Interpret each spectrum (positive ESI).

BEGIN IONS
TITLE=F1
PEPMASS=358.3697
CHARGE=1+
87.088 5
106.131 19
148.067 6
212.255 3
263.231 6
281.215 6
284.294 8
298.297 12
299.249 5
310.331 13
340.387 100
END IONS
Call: The ion is C22H48NO2+. tR 24.5 min.

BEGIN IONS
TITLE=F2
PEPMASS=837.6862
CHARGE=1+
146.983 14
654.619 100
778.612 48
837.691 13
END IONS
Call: Probably SM 42:1;O2, C47H95N2O6P, as [M+Na]+. (p = 0.83). tR 24.6 min.
Peaks:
  146.983: C2H5NaO4P+
  654.619: C42H81NNaO2+
  778.612: C44H86NNaO6P+ (loss of C3H9N)
  837.691: precursor

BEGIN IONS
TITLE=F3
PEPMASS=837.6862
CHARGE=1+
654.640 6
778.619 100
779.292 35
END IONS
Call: Tentative composition C47H95N2NaO6P+. tR 24.6 min.

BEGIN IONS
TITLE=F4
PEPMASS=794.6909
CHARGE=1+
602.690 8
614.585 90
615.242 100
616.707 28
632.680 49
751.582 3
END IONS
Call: The ion is C48H92NO7+. A better scan would help confirm this. tR 24.6 min.

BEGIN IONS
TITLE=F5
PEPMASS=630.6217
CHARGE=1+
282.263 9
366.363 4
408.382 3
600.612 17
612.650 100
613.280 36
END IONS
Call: Likely inorganic or metal-containing ion. A better scan would help confirm this. (p = 0.78). tR 24.6 min.

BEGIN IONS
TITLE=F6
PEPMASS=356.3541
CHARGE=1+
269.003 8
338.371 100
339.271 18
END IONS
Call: Tentative composition C22H46NO2+. Some main peaks are unassigned, so the spectrum may be mixed. tR 24.6 min.

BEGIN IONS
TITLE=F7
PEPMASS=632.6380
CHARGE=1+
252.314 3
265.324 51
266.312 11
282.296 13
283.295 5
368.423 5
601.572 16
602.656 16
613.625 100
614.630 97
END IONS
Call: The ion is C42H82NO2+. A better scan would help confirm this. Some main peaks are unassigned, so the spectrum may be mixed. tR 24.7 min.

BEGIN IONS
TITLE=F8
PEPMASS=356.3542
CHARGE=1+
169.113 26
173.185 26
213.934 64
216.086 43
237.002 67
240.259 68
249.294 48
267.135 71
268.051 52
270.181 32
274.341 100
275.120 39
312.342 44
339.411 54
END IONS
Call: The ion is C22H46NO2+. tR 24.8 min.

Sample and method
Species: Homo sapiens
Instrument: LTQ Orbitrap Velos
Sample metadata: treatment: viral protein NSP9 plasmid; time: 48 h; strain: HEK293T; material: cells
Data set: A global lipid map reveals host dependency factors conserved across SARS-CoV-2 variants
